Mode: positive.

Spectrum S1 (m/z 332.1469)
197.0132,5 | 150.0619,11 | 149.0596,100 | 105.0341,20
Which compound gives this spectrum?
Assigned ions: 149.0596 C9H9O2+, 105.0341 C7H5O+. [M+NH4]+ of C18H18O5; probably Diethylene glycol dibenzoate, O=C(OCCOCCOC(=O)c1ccccc1)c1ccccc1 or a near isomer. It comes off at 157 s.
Chance of each structure for C18H18O5 [M+NH4]+: 49% Diethylene glycol dibenzoate, O=C(OCCOCCOC(=O)c1ccccc1)c1ccccc1 | 51% not listed

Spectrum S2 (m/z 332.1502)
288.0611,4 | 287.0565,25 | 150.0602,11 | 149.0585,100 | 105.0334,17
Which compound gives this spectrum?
Ion formula probably C18H22NO5+. It comes off at 221 s.

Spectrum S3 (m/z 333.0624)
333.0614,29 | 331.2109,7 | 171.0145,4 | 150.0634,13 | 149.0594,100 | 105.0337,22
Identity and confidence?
Likely Sulfadimethoxine, COc1cc(NS(=O)(=O)c2ccc(N)cc2)nc(OC)n1 (C12H14N4O4S, [M+Na]+). This ion alone may not settle the call. It comes off at 263 s.

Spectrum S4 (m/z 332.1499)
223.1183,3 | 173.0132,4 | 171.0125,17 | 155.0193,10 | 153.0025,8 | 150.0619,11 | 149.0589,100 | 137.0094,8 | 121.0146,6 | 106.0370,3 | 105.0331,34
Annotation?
[M+NH4]+ of C18H18O5; best candidate, uncertain: Diethylene glycol dibenzoate, O=C(OCCOCCOC(=O)c1ccccc1)c1ccccc1. This spectrum alone may not be enough to confirm it. It comes off at 280 s.
Chance of each structure for C18H18O5 [M+NH4]+: 56% Diethylene glycol dibenzoate, O=C(OCCOCCOC(=O)c1ccccc1)c1ccccc1 | 44% not listed

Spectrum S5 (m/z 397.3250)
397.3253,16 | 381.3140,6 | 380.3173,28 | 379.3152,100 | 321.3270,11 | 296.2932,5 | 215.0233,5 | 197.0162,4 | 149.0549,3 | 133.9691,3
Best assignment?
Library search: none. Formula candidates: C23H45N2OS+ (69% of fragment height). Precursor loses H2O to 379.3152. It comes off at 420 s.

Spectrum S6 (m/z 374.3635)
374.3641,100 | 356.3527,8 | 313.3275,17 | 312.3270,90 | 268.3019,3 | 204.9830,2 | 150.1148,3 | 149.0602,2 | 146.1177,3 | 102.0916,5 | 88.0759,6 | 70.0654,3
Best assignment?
Peaks explained: 356.3527 C22H46NO2+, 312.3270 C20H42NO+, 102.0916 C5H12NO+, 88.0759 C4H10NO+. [M+H]+ of C22H47NO3; probably 2-[hexadecyl-[2-(2-hydroxyethoxy)ethyl]amino]ethanol, CCCCCCCCCCCCCCCCN(CCO)CCOCCO or a near isomer. Likely class: Organonitrogen compounds. It comes off at 424 s.
Chance of each structure for C22H47NO3 [M+H]+: 71% 2-[hexadecyl-[2-(2-hydroxyethoxy)ethyl]amino]ethanol, CCCCCCCCCCCCCCCCN(CCO)CCOCCO | 29% not listed

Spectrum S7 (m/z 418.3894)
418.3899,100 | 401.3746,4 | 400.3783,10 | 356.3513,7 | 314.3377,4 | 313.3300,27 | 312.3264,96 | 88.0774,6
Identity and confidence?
Peaks explained: 400.3783 C24H50NO3+, 356.3513 C22H46NO2+, 312.3264 C20H42NO+. Tentatively CCCCCCCCCCCCCCCCN(CCOCCO)CCOCCO or a related isomer (C24H51NO4, [M+H]+). It comes off at 426 s.
Chance of each structure for C24H51NO4 [M+H]+: 61% CCCCCCCCCCCCCCCCN(CCOCCO)CCOCCO | 39% not listed

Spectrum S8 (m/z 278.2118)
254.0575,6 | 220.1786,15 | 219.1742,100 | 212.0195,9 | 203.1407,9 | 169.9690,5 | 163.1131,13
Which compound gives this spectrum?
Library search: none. Formula candidates: C17H28NO2+ (36% of fragment height). It comes off at 431 s.

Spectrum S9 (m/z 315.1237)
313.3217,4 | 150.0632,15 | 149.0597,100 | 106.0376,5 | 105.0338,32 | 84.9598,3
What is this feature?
[M+H]+ of C18H18O5; probably Diethylene glycol dibenzoate, O=C(OCCOCCOC(=O)c1ccccc1)c1ccccc1 or a near isomer. It comes off at 433 s.
Chance of each structure for C18H18O5 [M+H]+: 42% Diethylene glycol dibenzoate, O=C(OCCOCCOC(=O)c1ccccc1)c1ccccc1 | 58% not listed

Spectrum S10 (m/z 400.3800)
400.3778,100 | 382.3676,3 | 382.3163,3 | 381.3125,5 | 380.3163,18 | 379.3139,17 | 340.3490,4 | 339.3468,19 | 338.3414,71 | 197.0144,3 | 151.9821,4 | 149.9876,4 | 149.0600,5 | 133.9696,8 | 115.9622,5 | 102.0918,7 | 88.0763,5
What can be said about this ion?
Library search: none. Formula candidates: C24H50NO3+ (37% of fragment height). Top candidate: [M+H]+ of C24H49NO3. Assuming C24H50NO3+: fragments: 382.3676 C24H48NO2+, 338.3414 C22H44NO+, 102.0918 C5H12NO+, 88.0763 C4H10NO+. It comes off at 434 s.

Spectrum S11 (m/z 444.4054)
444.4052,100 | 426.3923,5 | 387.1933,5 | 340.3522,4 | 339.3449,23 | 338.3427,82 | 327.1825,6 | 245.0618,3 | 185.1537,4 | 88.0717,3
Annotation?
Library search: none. Formula candidates: C26H54NO4+ (47% of fragment height). Top candidate: [M+H]+ of C26H53NO4. Assuming C26H54NO4+: fragments: 426.3923 C26H52NO3+, 338.3427 C22H44NO+, 185.1537 C11H21O2+. It comes off at 435 s.

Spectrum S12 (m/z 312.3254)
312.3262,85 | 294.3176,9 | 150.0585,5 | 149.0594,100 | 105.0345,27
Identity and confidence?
Ion formula probably C20H42NO+. This ion alone may not settle the call. It comes off at 435 s.

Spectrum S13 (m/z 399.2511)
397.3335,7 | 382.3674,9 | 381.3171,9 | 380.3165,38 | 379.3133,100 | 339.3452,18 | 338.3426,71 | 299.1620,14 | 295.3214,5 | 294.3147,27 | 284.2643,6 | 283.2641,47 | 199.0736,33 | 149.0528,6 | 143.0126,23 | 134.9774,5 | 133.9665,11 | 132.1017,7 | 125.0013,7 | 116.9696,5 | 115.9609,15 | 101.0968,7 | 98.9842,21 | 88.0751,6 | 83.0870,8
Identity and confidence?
Composition C18H40O7P+; not identified further. This ion alone may not settle the call. Some main peaks are unassigned, so the spectrum may be mixed. It comes off at 439 s.

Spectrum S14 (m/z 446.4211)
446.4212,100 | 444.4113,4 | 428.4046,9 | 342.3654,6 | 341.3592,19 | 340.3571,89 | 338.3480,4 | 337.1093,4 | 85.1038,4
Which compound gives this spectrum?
Ion formula probably C26H56NO4+. It comes off at 463 s.

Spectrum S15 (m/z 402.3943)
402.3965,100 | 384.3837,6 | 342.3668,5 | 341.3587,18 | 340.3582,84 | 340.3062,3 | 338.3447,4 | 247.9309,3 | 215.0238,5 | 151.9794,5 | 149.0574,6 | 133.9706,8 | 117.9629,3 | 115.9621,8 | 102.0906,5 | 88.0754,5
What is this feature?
Peaks explained: 384.3837 C24H50NO2+, 340.3582 C22H46NO+, 102.0906 C5H12NO+. Tentatively 2-[2-(2-hydroxyethoxy)ethyl-octadecylamino]ethanol, CCCCCCCCCCCCCCCCCCN(CCO)CCOCCO or a related isomer (C24H51NO3, [M+H]+). It comes off at 464 s.
Chance of each structure for C24H51NO3 [M+H]+: 67% 2-[2-(2-hydroxyethoxy)ethyl-octadecylamino]ethanol, CCCCCCCCCCCCCCCCCCN(CCO)CCOCCO | 33% not listed

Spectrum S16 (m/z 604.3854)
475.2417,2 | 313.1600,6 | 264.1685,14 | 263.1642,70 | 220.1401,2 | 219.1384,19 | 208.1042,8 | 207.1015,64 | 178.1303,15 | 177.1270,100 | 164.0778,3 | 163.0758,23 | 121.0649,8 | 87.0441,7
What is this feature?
Fragments: 263.1642 C16H23O3+, 177.1270 C12H17O+. Likely Cc1cc(CCC(=O)OCCOCCOCCOC(=O)CCc2cc(C)c(O)c(C(C)(C)C)c2)cc(C(C)(C)C)c1O (C34H50O8, [M+NH4]+). It comes off at 477 s.
Chance of each structure for C34H50O8 [M+NH4]+: 85% Cc1cc(CCC(=O)OCCOCCOCCOC(=O)CCc2cc(C)c(O)c(C(C)(C)C)c2)cc(C(C)(C)C)c1O | 15% not listed

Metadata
Acquired on: maXis
Run details: run type: blank; method: solvent blank
Data set: GFOP - Food - Plate2 fruit vegetable
